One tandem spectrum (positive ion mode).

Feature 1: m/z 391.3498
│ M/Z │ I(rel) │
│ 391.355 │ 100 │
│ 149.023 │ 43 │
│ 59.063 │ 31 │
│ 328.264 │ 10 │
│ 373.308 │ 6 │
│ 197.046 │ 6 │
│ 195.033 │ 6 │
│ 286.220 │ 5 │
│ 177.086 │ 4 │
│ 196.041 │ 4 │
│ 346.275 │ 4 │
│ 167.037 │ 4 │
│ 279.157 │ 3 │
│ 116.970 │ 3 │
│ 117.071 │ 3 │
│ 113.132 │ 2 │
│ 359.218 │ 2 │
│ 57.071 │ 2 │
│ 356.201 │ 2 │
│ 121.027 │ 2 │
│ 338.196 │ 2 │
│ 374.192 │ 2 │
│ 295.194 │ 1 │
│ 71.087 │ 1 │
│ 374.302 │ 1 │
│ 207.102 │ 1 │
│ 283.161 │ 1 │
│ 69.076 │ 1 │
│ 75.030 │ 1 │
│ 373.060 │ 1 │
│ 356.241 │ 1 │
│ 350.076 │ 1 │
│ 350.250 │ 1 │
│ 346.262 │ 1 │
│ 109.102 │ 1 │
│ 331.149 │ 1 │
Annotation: Ion formula C21H47N2O4+; adduct and structure open. Another ion of the same compound would help confirm this. Retention 143 s.

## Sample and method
Sample origin: Homo sapiens
Treatment: aromatase inhibitor therapy
Time: 3 months
Material: serum
Method: positive mode
Clinical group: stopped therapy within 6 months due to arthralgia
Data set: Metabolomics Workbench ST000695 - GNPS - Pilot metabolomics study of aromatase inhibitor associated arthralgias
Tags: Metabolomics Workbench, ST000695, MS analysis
